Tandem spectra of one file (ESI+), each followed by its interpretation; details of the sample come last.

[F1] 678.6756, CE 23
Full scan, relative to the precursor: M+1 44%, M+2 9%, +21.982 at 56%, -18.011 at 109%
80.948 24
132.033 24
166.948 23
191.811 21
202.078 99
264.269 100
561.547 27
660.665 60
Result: Composition C44H88NO3+; not identified further. RT 584 s.

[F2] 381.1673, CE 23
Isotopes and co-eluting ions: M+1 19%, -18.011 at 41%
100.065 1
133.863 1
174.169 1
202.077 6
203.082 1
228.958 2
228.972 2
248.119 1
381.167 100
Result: Best ion formula, uncertain: C21H26NaO5+. Another ion of the same compound would help confirm this. RT 584 s.

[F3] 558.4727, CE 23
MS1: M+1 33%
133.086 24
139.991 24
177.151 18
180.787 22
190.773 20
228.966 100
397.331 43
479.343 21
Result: Best ion formula, uncertain: C32H64NO6+. This scan alone may not settle the call. Much of the strong signal is not assigned to this ion. RT 590 s.

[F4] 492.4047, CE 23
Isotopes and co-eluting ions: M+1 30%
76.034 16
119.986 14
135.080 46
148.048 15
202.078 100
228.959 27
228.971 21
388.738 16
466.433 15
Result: Best ion formula, uncertain: C30H54NO4+. This scan alone may not settle the call. RT 584 s.

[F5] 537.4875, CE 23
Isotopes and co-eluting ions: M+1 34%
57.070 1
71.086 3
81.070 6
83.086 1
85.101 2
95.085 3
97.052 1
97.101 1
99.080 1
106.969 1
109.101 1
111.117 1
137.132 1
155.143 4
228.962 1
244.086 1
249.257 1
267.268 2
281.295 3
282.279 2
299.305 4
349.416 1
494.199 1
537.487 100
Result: Best ion formula, uncertain: C34H65O4+. RT 591 s.
Peak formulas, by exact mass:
537.487 = precursor
267.268 = C18H35O+
249.257 = C18H33+
155.143 = C10H19O+
137.132 = C10H17+
111.117 = C8H15+
109.101 = C8H13+
99.080 = C6H11O+
97.101 = C7H13+
95.085 = C7H11+
85.101 = C6H13+
83.086 = C6H11+
81.070 = C6H9+
71.086 = C5H11+
57.070 = C4H9+

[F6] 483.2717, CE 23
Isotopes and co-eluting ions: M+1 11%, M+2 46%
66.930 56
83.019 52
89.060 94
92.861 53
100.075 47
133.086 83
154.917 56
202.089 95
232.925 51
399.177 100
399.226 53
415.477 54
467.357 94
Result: Best ion formula, uncertain: C27H40NaO6+. Another ion of the same compound would help confirm this. Much of the strong signal is not assigned to this ion. RT 590 s.

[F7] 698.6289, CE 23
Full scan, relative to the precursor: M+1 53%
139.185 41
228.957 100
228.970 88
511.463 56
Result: Composition C42H84NO6+; not identified further. This scan alone may not settle the call. Much of the strong signal is not assigned to this ion. RT 585 s.

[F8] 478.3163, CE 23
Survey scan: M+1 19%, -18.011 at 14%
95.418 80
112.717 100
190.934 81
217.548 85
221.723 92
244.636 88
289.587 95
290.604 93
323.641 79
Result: Best ion formula, uncertain: C27H44NO6+. This scan alone may not settle the call. Much of the strong signal is not assigned to this ion. RT 591 s.

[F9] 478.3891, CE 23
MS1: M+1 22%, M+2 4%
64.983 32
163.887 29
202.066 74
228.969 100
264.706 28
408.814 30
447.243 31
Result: Best ion formula, uncertain: C29H52NO4+. This scan alone may not settle the call. Much of the strong signal is not assigned to this ion. RT 586 s.

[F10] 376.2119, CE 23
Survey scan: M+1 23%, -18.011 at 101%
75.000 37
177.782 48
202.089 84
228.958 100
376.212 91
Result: Best ion formula, uncertain: C21H30NO5+. This scan alone may not settle the call. Much of the strong signal is not assigned to this ion. RT 596 s.

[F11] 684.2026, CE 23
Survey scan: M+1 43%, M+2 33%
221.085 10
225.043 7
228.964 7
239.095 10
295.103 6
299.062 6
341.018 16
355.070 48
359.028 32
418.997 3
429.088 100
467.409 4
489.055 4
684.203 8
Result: Likely siloxane background ion. RT 593 s.

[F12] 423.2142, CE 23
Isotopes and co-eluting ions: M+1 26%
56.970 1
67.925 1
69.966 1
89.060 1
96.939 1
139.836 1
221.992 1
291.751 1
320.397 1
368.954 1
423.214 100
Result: Best ion formula, uncertain: C24H32NaO5+. Another ion of the same compound would help confirm this. RT 592 s.

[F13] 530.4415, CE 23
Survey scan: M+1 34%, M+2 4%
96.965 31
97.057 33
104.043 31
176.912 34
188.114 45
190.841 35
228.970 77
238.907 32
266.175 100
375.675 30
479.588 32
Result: Best ion formula, uncertain: C30H60NO6+. This scan alone may not settle the call. Much of the strong signal is not assigned to this ion. RT 597 s.

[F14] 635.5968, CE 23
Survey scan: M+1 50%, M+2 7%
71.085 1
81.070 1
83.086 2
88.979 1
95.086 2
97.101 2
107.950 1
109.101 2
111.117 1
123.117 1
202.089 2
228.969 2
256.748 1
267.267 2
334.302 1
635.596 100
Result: Best ion formula, uncertain: C41H79O4+. RT 591 s.
Peak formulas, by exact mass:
635.596 = precursor
123.117 = C9H15+
111.117 = C8H15+
109.101 = C8H13+
97.101 = C7H13+
95.086 = C7H11+
83.086 = C6H11+
81.070 = C6H9+
71.085 = C5H11+

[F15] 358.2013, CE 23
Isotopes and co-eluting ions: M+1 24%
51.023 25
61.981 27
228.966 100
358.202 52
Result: Best ion formula, uncertain: C21H28NO4+. RT 595 s.

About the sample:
Species: Homo sapiens
Mass spectrometer: Thermo Orbitrap Exploris 240
Preparation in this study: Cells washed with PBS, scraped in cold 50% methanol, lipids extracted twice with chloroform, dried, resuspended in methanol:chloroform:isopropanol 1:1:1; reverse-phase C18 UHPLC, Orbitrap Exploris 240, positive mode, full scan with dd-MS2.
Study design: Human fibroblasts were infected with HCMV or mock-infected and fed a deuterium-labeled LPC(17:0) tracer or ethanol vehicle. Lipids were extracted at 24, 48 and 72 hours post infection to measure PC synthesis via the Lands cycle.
Strain: HFF-hTERT fibroblasts
Time: 48 hours post infection
Treatment: HCMV infection (TB40/E-GFP)
Material: cultured fibroblast cells
Data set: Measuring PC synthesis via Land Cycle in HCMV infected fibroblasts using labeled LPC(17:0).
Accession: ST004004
